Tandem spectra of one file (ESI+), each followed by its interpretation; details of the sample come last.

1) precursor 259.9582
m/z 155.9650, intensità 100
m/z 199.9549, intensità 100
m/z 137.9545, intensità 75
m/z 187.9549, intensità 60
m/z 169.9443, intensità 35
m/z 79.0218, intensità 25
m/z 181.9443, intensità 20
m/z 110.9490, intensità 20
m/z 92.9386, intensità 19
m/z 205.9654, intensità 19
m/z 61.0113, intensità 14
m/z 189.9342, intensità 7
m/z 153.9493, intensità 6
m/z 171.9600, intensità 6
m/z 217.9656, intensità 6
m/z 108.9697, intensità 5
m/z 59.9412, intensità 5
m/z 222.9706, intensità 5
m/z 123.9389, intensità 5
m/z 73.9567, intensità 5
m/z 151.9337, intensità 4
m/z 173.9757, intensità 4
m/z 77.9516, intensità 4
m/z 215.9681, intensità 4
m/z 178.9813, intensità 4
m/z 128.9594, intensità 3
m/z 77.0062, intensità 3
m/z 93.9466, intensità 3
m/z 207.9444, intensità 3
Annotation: Likely inorganic or metal-containing ion. Confidence 0.80. RT = 0.3 min

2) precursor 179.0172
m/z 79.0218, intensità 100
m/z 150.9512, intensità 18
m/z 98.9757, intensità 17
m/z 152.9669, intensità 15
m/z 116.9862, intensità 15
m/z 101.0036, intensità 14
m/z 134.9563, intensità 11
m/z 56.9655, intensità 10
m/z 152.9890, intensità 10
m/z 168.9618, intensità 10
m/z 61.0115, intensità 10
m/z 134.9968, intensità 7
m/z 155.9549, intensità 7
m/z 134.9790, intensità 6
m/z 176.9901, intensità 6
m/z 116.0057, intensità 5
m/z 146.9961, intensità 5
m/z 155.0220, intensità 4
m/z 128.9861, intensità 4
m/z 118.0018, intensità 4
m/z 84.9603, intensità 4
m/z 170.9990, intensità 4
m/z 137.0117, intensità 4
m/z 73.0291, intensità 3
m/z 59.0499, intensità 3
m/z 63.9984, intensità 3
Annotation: Ion formula probably C4H12NaO2S2+. This ion alone may not settle the call. Confidence 0.73. RT = 0.3 min.
Assigned peaks: 61.0115 = C2H5S+; 79.0218 = C2H7OS+ loss of C2H5NaOS; 101.0036 = C2H6NaOS+ loss of C2H6OS

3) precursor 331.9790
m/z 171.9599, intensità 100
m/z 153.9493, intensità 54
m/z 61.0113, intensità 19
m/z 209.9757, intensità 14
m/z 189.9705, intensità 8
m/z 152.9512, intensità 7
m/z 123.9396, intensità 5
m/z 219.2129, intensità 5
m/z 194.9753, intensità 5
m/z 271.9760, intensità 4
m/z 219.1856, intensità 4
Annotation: Likely inorganic or metal-containing ion. Confidence 0.80. RT = 0.3 min

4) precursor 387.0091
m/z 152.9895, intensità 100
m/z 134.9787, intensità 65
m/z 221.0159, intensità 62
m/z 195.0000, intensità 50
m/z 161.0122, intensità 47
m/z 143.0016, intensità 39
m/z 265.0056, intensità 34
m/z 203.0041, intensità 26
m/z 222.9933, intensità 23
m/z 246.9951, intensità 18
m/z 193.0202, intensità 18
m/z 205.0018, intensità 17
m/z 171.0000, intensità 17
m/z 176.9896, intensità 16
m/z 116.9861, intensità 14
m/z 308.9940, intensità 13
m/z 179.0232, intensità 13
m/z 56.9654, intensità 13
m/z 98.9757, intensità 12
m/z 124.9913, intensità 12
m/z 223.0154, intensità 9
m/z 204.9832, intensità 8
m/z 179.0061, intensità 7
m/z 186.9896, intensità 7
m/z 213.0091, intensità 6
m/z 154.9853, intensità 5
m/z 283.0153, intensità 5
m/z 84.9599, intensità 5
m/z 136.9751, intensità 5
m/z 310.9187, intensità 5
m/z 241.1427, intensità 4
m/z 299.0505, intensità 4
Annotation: Probably not a sample metabolite as such: calcium adduct ion, CaC16H13NO6S+. Confidence 0.56. RT = 0.3 min

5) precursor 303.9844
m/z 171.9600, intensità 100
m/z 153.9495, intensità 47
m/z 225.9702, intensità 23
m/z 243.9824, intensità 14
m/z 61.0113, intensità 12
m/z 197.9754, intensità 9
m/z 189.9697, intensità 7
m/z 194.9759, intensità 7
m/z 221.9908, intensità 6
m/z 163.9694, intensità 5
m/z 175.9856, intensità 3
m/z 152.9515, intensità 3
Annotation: Likely inorganic or metal-containing ion. Confidence 0.65. RT = 0.3 min

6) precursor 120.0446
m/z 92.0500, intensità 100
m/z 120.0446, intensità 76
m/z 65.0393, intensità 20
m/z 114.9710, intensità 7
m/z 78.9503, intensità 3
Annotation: [M+H-H2O]+ of C7H7NO2; best candidate, uncertain: 2-Aminobenzoic acid, Nc1ccccc1C(=O)O. Confidence 0.66. RT = 1.2 min.
Possible structures for C7H7NO2 [M+H-H2O]+ (probability): 2-Aminobenzoic acid, Nc1ccccc1C(=O)O 0.66; other 0.34
Assigned peaks: 65.0393 = C5H5+ loss of C2HNO; 92.0500 = C6H6N+ loss of CO; 120.0446 = C7H6NO+ (precursor)

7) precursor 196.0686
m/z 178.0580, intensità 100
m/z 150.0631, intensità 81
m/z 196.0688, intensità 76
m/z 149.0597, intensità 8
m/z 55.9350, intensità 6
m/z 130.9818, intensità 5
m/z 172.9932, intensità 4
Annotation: Ion formula C10H11O4+; adduct and structure open. The selected precursor is its M+1 isotope peak. RT = 1.5 min

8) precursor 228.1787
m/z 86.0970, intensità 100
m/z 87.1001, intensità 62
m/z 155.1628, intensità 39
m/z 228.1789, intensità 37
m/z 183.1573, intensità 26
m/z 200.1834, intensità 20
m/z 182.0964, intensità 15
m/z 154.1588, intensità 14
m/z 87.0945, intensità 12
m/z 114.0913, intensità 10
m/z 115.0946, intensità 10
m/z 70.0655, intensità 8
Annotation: Ion formula C12H23N2O2+; adduct and structure open. The selected precursor is its M+1 isotope peak. RT = 2.9 min

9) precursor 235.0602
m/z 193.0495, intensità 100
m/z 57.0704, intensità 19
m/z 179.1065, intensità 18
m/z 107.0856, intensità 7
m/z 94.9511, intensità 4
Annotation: C12H11O5+; most likely C12H10O5 as [M+H]+. No structure assigned. Confidence 0.72. RT = 3.1 min.
Assigned peaks: 193.0495 = C10H9O4+ loss of C2H2O

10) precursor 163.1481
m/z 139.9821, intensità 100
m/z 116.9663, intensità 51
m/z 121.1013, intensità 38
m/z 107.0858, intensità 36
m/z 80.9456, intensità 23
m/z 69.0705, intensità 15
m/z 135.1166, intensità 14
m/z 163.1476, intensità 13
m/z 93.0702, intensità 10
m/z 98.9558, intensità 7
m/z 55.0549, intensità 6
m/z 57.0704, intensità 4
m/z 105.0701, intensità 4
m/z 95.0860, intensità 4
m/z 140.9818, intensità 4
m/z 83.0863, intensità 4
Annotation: Ion formula C12H19+; adduct and structure open. Much of the strong signal is not assigned to this ion. RT = 3.8 min

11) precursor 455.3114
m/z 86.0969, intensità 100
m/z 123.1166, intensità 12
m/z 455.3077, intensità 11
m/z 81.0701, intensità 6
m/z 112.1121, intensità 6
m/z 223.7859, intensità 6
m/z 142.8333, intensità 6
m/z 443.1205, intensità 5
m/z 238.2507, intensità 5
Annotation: Ion formula probably C24H43N2O6+. Confidence 0.68. RT = 3.8 min.
Assigned peaks: 81.0701 = C6H9+; 86.0969 = C5H12N+; 112.1121 = C7H14N+; 123.1166 = C9H15+; 455.3077 = C24H43N2O6+ (precursor)

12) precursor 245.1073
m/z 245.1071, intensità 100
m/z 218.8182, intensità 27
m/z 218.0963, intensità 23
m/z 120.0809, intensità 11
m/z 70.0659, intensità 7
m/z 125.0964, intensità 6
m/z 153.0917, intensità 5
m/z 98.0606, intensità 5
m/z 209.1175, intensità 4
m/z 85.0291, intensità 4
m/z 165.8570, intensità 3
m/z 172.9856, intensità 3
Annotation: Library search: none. No confident formula. Neutral losses: HCN to 218.0963. By mass alone: 153.0917 C9H13O2+, 125.0964 C8H13O+, 120.0809 C8H10N+, 98.0606 C5H8NO+, 85.0291 C4H5O2+. Possible markers: 120.0809 (phenylalanine immonium). RT = 3.9 min

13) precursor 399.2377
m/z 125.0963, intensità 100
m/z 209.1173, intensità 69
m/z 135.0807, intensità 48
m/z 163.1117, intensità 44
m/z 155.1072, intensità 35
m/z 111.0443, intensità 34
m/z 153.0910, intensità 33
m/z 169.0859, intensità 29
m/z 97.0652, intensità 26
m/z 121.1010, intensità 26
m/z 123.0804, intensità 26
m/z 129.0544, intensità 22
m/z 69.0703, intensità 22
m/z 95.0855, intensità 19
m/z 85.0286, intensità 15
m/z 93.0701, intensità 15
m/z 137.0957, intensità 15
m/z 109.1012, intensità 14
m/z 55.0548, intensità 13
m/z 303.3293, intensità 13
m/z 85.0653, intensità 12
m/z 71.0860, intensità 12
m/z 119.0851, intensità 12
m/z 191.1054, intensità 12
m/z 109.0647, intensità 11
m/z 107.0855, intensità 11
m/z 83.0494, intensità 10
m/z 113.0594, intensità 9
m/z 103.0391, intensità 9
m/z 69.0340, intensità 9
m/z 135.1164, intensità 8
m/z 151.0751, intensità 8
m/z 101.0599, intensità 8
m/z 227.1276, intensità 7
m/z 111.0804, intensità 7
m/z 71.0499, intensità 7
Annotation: Ion formula probably C21H35O7+. Confidence 0.84. RT = 4.3 min.
Assigned peaks: 55.0548 = C4H7+; 69.0340 = C4H5O+; 69.0703 = C5H9+; 71.0499 = C4H7O+; 71.0860 = C5H11+; 83.0494 = C5H7O+; 85.0286 = C4H5O2+; 85.0653 = C5H9O+; 93.0701 = C7H9+; 95.0855 = C7H11+; 97.0652 = C6H9O+; 101.0599 = C5H9O2+; 103.0391 = C4H7O3+; 107.0855 = C8H11+; 109.0647 = C7H9O+; 109.1012 = C8H13+; 111.0443 = C6H7O2+; 111.0804 = C7H11O+; 113.0594 = C6H9O2+; 119.0851 = C9H11+; 121.1010 = C9H13+; 123.0804 = C8H11O+; 125.0963 = C8H13O+; 129.0544 = C6H9O3+; 135.0807 = C9H11O+; 135.1164 = C10H15+; 137.0957 = C9H13O+; 151.0751 = C9H11O2+; 153.0910 = C9H13O2+; 155.1072 = C9H15O2+; 163.1117 = C11H15O+; 169.0859 = C9H13O3+; 209.1173 = C12H17O3+; 227.1276 = C12H19O4+

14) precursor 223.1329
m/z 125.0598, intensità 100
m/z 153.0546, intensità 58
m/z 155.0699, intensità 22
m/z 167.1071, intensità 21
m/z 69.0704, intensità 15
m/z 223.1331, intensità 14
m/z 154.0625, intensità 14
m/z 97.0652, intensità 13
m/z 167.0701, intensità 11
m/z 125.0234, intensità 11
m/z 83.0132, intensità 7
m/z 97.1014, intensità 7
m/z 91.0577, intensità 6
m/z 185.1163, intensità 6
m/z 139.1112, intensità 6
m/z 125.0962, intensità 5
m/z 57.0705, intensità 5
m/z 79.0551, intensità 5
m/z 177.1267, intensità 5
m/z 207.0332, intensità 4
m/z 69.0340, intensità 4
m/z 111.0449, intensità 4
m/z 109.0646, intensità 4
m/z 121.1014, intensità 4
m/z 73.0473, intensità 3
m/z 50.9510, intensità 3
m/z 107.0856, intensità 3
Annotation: C13H19O3+; most likely C13H18O3 as [M+H]+. No structure assigned. Confidence 0.84. RT = 4.3 min.
Possible structures for C13H18O3 [M+H]+ (probability): CC=C(C)CC(C)c1cc(O)c(C)c(=O)o1 (in silico) 0.11; other 0.89
Assigned peaks: 57.0705 = C4H9+; 69.0340 = C4H5O+; 69.0704 = C5H9+; 79.0551 = C6H7+; 83.0132 = C4H3O2+; 97.0652 = C6H9O+; 97.1014 = C7H13+; 125.0234 = C6H5O3+ loss of C7H14; 125.0598 = C7H9O2+ loss of C6H10O; 125.0962 = C8H13O+ loss of C5H6O2; 139.1112 = C9H15O+ loss of C4H4O2; 153.0546 = C8H9O3+ loss of C5H10; 154.0625 = C8H10O3+•; 155.0699 = C8H11O3+ loss of C5H8; 167.0701 = C9H11O3+ loss of C4H8; 167.1071 = C10H15O2+ loss of C3H4O; 223.1331 = C13H19O3+ (precursor)

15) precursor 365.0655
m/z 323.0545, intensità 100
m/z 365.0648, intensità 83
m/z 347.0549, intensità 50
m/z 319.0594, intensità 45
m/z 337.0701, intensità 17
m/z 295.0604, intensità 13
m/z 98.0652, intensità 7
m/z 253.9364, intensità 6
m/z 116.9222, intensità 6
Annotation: Ion formula C20H13O7+; adduct and structure open. RT = 4.4 min

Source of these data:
The study covers: Botrytis cinerea, Bacillus subtilis
MS platform: Q Exactive HF
Preparation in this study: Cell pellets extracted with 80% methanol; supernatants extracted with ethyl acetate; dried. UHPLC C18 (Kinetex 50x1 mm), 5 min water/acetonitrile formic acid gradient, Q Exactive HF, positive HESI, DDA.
Method: C18 LC-MS positive mode, Q Exactive HF, DDA
Dataset: Botrytis-Bacillus - Interaction
